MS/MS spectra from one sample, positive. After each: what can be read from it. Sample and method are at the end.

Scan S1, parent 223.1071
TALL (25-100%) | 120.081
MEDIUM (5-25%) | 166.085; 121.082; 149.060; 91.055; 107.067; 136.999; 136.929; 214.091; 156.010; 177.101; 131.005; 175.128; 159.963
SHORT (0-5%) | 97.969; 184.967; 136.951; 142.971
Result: [M+H]+ of C11H14N2O3; a weak lead is Glycyl-phenylalanine, NCC(=O)NC(Cc1ccccc1)C(=O)O or something close to it. Confidence 0.56. Observed at 114 s.
Assigned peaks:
- m/z 120.081 C8H10N+
- m/z 149.060 C9H9O2+ (C2H6N2O lost)
- m/z 166.085 C9H12NO2+ (C2H3NO lost)
- m/z 177.101 C10H13N2O+ (CH2O2 lost)
Chance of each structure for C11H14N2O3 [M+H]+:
- Glycyl-phenylalanine, NCC(=O)NC(Cc1ccccc1)C(=O)O, p=56%
- none of these, p=44%

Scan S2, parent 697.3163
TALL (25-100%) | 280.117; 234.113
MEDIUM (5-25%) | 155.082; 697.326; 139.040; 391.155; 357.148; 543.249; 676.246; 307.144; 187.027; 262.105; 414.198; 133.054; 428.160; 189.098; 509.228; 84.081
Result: Small ions: 84.081 C5H10N+. Observed at 107 s.

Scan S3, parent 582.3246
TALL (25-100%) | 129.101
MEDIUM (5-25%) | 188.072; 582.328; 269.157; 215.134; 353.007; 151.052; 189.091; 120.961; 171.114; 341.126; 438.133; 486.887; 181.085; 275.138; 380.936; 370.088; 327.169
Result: C26H44N7O8+; most likely C26H43N7O8 as [M+H]+. No structure assigned. This scan alone may not settle the call. Confidence 0.85. Observed at 129 s.
Assigned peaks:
- m/z 129.101 C6H13N2O+
- m/z 181.085 C10H13O3+
- m/z 189.091 C12H13O2+
- m/z 269.157 C7H21N6O5+
- m/z 275.138 C15H19N2O3+
- m/z 327.169 C19H23N2O3+
- m/z 582.328 C26H44N7O8+ (precursor)

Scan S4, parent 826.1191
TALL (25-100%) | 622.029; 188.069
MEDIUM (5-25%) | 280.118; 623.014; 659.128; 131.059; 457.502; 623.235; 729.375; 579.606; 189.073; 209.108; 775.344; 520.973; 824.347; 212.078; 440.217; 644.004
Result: Small ions: 131.059 C8H7N2+. Observed at 122 s.

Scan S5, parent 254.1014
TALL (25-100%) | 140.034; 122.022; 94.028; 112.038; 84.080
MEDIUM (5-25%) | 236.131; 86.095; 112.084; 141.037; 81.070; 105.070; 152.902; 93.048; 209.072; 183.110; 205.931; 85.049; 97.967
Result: C12H16NO5+; most likely C12H15NO5 as [M+H]+. No structure assigned. This scan alone may not settle the call. Confidence 0.75. Observed at 119 s.
Assigned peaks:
- m/z 81.070 C6H9+
- m/z 84.080 C5H10N+
- m/z 86.095 C5H12N+
- m/z 94.028 C5H4NO+
- m/z 105.070 C8H9+
- m/z 112.038 C5H6NO2+
- m/z 140.034 C6H6NO3+

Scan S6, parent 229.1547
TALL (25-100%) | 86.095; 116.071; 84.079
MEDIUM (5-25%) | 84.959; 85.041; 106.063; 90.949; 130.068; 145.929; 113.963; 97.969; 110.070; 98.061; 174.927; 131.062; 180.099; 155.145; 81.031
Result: Ion formula C11H21N2O3+; adduct and structure open. Observed at 114 s.

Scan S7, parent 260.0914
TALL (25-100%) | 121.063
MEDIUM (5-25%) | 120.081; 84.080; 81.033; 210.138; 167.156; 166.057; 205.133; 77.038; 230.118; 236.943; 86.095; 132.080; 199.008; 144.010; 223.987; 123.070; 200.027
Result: Tentative composition C14H14NO4+. This scan alone may not settle the call. Observed at 112 s.

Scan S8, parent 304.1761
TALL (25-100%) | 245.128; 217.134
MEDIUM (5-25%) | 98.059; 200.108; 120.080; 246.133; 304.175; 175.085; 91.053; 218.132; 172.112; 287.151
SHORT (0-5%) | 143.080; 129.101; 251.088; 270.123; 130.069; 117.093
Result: [M+H]+ of C15H21N5O2; probably N=C(N)NCCCC1NC(=O)C(Cc2ccccc2)NC1=O or a near isomer. Confidence 0.73. Observed at 126 s.
Assigned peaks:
- m/z 91.053 C7H7+
- m/z 98.059 C5H8NO+
- m/z 120.080 C8H10N+
- m/z 172.112 C12H14N+
- m/z 175.085 C10H11N2O+
- m/z 217.134 C13H17N2O+ (C2H5N3O lost)
- m/z 245.128 C14H17N2O2+ (CH5N3 lost)
- m/z 304.175 C15H22N5O2+ (precursor)
Chance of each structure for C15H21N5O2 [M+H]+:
- N=C(N)NCCCC1NC(=O)C(Cc2ccccc2)NC1=O, p=73%
- none of these, p=27%

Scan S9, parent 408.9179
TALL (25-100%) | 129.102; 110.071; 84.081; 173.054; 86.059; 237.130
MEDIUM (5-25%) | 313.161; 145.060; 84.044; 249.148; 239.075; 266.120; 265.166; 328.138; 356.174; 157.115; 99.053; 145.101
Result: Small ions: 173.054 C6H9N2O4+, 145.101 C11H13+, 145.060 C5H9N2O3+, 86.059 C4H8NO+, 84.081 C5H10N+, 84.044 C4H6NO+. Observed at 131 s.

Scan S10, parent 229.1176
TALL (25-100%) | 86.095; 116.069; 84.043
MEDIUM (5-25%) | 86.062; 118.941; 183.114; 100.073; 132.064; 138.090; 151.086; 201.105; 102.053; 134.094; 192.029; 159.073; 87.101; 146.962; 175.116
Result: C10H17N2O4+; most likely C10H16N2O4 as [M+H]+. No structure assigned. Confidence 0.76. Observed at 127 s.
Assigned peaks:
- m/z 84.043 C4H6NO+
- m/z 86.095 C5H12N+
- m/z 116.069 C5H10NO2+
- m/z 138.090 C8H12NO+ (C2H5NO3 lost)
- m/z 151.086 C8H11N2O+ (C2H6O3 lost)

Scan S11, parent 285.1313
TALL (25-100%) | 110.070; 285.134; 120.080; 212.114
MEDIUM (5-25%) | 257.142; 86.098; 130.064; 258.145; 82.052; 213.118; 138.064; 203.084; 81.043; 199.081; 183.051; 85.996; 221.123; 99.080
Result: Mass differences fit C8H13NO5 to 82.052. Small ions: 130.064 C9H8N+, 120.080 C8H10N+. Observed at 119 s.

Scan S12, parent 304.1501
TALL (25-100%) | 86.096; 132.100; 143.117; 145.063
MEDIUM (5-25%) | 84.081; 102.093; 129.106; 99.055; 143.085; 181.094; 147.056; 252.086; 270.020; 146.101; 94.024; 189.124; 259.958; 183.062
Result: Ion formula C12H22N3O6+; adduct and structure open. This scan alone may not settle the call. Confidence 0.93. Observed at 113 s.
Assigned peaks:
- m/z 84.081 C5H10N+
- m/z 86.096 C5H12N+
- m/z 99.055 C4H7N2O+
- m/z 143.085 C11H11+
- m/z 143.117 C7H15N2O+
- m/z 145.063 C8H7N3+•
- m/z 189.124 C11H15N3+•
Chance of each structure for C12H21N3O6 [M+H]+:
- Asp-Gly-Leu, CC(C)CC(NC(=O)CNC(=O)C(N)CC(=O)O)C(=O)O, p=13%
- Asp-Gly-Ile, CCC(C)C(NC(=O)CNC(=O)C(N)CC(=O)O)C(=O)O, p=8%
- Gly-Asp-Leu, CC(C)CC(NC(=O)C(CC(=O)O)NC(=O)CN)C(=O)O, p=8%
- Leu-Gly-Asp, CC(C)CC(N)C(=O)NCC(=O)NC(CC(=O)O)C(=O)O, p=4%
- none of these, p=67%

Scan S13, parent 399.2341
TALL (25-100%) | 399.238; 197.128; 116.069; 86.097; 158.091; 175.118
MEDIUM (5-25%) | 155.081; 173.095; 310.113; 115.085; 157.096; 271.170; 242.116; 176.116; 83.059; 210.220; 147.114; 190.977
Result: Small ions: 158.091 C6H12N3O2+, 116.069 C5H10NO2+, 86.097 C5H12N+. Observed at 125 s.

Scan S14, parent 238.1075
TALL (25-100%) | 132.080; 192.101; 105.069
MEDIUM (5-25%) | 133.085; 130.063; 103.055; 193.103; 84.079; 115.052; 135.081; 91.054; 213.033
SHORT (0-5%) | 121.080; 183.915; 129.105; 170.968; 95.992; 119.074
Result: [M+H]+ of C12H15NO4; a weak lead is 2-[(2-methoxyacetyl)amino]-3-phenylpropanoic acid, COCC(=O)NC(Cc1ccccc1)C(=O)O or something close to it. Confidence 0.51. Observed at 129 s.
Assigned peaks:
- m/z 91.054 C7H7+
- m/z 103.055 C8H7+
- m/z 105.069 C8H9+
- m/z 132.080 C9H10N+
- m/z 135.081 C9H11O+
- m/z 192.101 C11H14NO2+ (CH2O2 lost)
Chance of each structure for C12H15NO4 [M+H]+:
- 2-[(2-methoxyacetyl)amino]-3-phenylpropanoic acid, COCC(=O)NC(Cc1ccccc1)C(=O)O, p=34%
- N-lactoyl-phenylalanine, CC(O)C(=O)NC(Cc1ccccc1)C(=O)O, p=5%
- none of these, p=61%

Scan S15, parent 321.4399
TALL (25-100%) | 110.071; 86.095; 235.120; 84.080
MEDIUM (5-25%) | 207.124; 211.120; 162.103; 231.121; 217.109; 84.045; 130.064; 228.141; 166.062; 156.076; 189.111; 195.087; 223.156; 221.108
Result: Small ions: 86.095 C5H12N+, 84.080 C5H10N+, 84.045 C4H6NO+. Observed at 132 s.

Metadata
Source: Cutibacterium acnes
Instrument: maXis
Preparation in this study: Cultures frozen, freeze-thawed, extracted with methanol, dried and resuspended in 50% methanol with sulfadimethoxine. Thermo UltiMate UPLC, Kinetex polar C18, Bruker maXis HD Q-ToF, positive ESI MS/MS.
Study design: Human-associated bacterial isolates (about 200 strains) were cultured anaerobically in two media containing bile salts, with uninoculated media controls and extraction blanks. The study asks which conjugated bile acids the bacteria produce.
Sample metadata: method: polar C18 reverse phase, positive ESI, maXis Q-ToF; time: 72 h anaerobic incubation; material: bacterial culture; extract: methanol; strain: Propionibacterium acnes HL045PA1; medium: fecal culture medium with bile salts
Study: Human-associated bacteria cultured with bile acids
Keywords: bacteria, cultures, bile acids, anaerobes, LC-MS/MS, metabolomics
